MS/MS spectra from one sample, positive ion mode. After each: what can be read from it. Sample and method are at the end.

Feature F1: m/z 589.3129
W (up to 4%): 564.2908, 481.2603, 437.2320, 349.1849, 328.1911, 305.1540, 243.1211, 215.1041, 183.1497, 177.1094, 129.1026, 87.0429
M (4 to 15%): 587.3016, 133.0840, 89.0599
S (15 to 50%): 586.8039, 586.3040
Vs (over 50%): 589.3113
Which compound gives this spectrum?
Low-mass fragments fit 89.0599 C4H9O2+, 87.0429 C4H7O2+. Often a marker: 89.0599 (polyethylene glycol unit); isomers are possible. Retention 259 s.

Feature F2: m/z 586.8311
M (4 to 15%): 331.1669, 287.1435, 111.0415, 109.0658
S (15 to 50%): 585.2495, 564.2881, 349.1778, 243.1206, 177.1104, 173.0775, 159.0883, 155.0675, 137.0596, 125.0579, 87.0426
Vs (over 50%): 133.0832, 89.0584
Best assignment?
Low-mass fragments fit 137.0596 C8H9O2+, 89.0584 C4H9O2+, 87.0426 C4H7O2+. Often a marker: 89.0584 (polyethylene glycol unit); isomers are possible. Retention 260 s.

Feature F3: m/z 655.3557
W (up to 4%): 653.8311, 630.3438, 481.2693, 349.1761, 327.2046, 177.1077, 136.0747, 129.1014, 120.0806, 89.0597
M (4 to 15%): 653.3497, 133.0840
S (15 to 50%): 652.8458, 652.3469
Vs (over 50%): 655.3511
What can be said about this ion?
Low-mass fragments fit 120.0806 C8H10N+, 89.0597 C4H9O2+. Often a marker: 89.0597 (polyethylene glycol unit); isomers are possible. Retention 263 s.

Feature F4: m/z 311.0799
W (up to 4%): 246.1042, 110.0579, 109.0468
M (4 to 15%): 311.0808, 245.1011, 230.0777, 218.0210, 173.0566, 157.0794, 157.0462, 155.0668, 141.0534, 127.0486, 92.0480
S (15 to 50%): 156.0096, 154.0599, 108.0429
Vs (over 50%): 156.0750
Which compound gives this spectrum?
Likely Sulfadimethoxine, COc1cc(NS(=O)(=O)c2ccc(N)cc2)nc(OC)n1 (C12H14N4O4S, [M+H]+). Estimated probability 0.79. Retention 264 s.
Annotated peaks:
  92.0480: C6H6N+ (*c1ccc(N)cc1)
  108.0429: C6H6NO+
  127.0486: C5H7N2O2+ (loss of C7H8N2O2S)
  141.0534: C7H9O3+ (loss of C5H6N4OS)
  154.0599: C6H8N3O2+ (*Nc1cc(OC)nc(OC)n1)
  156.0096: C6H6NO2S+ (*S(=O)(=O)c1ccc(N)cc1)
  156.0750: C6H10N3O2+ (*Nc1cc(OC)nc(OC)n1)
  173.0566: C9H7N3O+•
  218.0210: C6H8N3O4S+ (*S(=O)(=O)Nc1cc(OC)nc(OC)n1)
  245.1011: C12H13N4O2+ (loss of H2O2S)
  311.0808: C12H15N4O4S+ (precursor)
Possible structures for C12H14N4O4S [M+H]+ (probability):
  Sulfadimethoxine, COc1cc(NS(=O)(=O)c2ccc(N)cc2)nc(OC)n1, p=0.79
  sulphamoprine, COc1cc(OC)nc(NS(=O)(=O)c2ccc(N)cc2)n1, p=0.09
  Sulfadoxine, COc1ncnc(NS(=O)(=O)c2ccc(N)cc2)c1OC, p=0.05
  other, p=0.07

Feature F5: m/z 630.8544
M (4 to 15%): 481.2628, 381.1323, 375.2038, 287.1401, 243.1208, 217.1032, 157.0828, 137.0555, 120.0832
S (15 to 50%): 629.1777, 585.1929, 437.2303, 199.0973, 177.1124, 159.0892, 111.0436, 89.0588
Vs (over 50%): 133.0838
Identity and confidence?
Low-mass fragments fit 111.0436 C6H7O2+, 89.0588 C4H9O2+. Often a marker: 89.0588 (polyethylene glycol unit); isomers are possible. Retention 265 s.

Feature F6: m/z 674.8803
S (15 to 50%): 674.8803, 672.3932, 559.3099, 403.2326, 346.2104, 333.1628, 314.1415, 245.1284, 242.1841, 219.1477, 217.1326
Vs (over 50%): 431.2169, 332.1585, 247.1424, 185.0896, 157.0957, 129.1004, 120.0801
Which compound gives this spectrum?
Low-mass fragments fit 120.0801 C8H10N+. Often a marker: 120.0801 (phenylalanine immonium); isomers are possible. Retention 272 s.

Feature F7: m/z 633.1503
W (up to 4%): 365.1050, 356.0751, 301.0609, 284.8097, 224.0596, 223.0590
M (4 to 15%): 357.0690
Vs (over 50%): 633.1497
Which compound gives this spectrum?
Likely siloxane background ion. A better scan would help confirm this. Estimated probability 0.93. Retention 573 s.

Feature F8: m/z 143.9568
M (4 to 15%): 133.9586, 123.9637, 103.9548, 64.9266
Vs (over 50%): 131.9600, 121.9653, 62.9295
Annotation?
Likely inorganic or metal-containing ion. Estimated probability 0.80. Retention 652 s.

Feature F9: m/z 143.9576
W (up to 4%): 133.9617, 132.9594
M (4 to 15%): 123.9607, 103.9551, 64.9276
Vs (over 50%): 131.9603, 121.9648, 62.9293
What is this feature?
Likely inorganic or metal-containing ion. Estimated probability 0.80. Retention 658 s.

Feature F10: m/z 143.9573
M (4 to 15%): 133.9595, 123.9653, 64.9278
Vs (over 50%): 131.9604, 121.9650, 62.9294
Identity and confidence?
Likely inorganic or metal-containing ion. Estimated probability 0.80. Retention 659 s.

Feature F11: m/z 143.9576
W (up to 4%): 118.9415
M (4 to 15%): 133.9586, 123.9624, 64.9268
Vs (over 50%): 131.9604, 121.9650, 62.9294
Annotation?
Likely inorganic or metal-containing ion. Estimated probability 0.80. Retention 661 s.

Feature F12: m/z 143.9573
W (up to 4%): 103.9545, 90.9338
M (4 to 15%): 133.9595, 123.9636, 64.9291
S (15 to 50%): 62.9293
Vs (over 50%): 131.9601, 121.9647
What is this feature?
Likely inorganic or metal-containing ion. Estimated probability 0.80. Retention 680 s.

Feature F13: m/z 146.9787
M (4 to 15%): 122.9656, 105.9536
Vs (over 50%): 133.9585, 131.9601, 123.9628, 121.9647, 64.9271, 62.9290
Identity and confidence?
Likely inorganic or metal-containing ion. Estimated probability 0.80. Retention 680 s.

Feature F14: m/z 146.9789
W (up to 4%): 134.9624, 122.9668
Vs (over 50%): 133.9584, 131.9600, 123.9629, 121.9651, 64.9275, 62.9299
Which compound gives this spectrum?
Likely inorganic or metal-containing ion. Estimated probability 0.80. Retention 711 s.

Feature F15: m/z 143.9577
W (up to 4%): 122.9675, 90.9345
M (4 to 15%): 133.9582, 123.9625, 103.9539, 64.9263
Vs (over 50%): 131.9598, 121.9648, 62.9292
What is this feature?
Likely inorganic or metal-containing ion. Estimated probability 0.80. Retention 715 s.

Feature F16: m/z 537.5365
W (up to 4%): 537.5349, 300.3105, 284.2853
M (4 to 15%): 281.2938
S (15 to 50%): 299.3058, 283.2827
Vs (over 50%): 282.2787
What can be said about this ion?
Tentatively N-[2-(hexadecanoylamino)ethyl]hexadecanamide, CCCCCCCCCCCCCCCC(=O)NCCNC(=O)CCCCCCCCCCCCCCC or a related isomer (C34H68N2O2, [M+H]+). Likely class: Fatty Acyls. Estimated probability 0.68. Retention 720 s.
Annotated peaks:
  281.2938: C18H37N2+
  282.2787: C18H36NO+
  537.5349: C34H69N2O2+ (precursor)
Possible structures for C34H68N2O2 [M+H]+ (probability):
  N-[2-(hexadecanoylamino)ethyl]hexadecanamide, CCCCCCCCCCCCCCCC(=O)NCCNC(=O)CCCCCCCCCCCCCCC, p=0.68
  other, p=0.32

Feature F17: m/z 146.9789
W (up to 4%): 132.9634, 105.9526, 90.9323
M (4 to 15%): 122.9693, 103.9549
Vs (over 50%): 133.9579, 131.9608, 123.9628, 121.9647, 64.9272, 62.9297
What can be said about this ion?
Likely inorganic or metal-containing ion. Estimated probability 0.80. Retention 742 s.

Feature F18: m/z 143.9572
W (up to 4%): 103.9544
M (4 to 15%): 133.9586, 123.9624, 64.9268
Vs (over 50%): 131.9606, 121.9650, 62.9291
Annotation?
Likely inorganic or metal-containing ion. Estimated probability 0.80. Retention 746 s.

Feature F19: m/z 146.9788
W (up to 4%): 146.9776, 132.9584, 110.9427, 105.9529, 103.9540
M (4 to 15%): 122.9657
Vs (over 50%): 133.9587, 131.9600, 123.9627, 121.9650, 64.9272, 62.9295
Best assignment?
Likely inorganic or metal-containing ion. Estimated probability 0.80. Retention 774 s.

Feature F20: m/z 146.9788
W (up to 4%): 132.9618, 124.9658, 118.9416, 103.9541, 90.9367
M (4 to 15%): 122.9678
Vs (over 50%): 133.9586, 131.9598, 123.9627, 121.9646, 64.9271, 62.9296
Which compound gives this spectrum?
Likely inorganic or metal-containing ion. Estimated probability 0.80. Retention 775 s.

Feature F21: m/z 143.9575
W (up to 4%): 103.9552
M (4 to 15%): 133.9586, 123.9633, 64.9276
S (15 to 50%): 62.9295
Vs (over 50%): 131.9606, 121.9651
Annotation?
Likely inorganic or metal-containing ion. Estimated probability 0.80. Retention 779 s.

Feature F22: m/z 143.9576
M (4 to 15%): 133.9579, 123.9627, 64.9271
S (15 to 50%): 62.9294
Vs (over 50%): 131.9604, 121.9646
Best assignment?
Likely inorganic or metal-containing ion. Estimated probability 0.80. Retention 782 s.

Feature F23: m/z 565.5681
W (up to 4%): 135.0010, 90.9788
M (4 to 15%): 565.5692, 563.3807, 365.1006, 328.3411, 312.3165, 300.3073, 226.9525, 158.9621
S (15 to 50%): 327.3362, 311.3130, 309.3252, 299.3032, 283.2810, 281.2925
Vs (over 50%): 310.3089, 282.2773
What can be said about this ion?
Tentatively N-[2-(hexadecanoylamino)ethyl]octadecanamide, CCCCCCCCCCCCCCCCCC(=O)NCCNC(=O)CCCCCCCCCCCCCCC or a related isomer (C36H72N2O2, [M+H]+). Likely class: Fatty Acyls. Estimated probability 0.63. Retention 785 s.
Annotated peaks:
  281.2925: C18H37N2+
  282.2773: C18H36NO+
  299.3032: C18H39N2O+
  309.3252: C20H41N2+
  310.3089: C20H40NO+
  327.3362: C20H43N2O+
Possible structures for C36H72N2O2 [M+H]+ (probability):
  N-[2-(hexadecanoylamino)ethyl]octadecanamide, CCCCCCCCCCCCCCCCCC(=O)NCCNC(=O)CCCCCCCCCCCCCCC, p=0.63
  other, p=0.37

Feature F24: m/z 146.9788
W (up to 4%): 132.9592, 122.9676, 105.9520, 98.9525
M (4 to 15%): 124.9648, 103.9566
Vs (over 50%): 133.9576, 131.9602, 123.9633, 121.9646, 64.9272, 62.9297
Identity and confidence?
Likely inorganic or metal-containing ion. Estimated probability 0.80. Retention 790 s.

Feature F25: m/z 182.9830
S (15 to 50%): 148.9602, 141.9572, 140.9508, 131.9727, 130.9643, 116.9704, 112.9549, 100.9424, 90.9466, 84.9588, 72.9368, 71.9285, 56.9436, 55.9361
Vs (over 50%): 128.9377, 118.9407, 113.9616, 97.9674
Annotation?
Likely inorganic or metal-containing ion. Estimated probability 0.80. Retention 802 s.

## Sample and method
Source given for the study: food metagenome
Mass spectrometer: maXis
Material: food
Method: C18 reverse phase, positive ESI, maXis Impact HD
Extract: ethanol-water
Study: GFOP - Food - Plate1-26;28
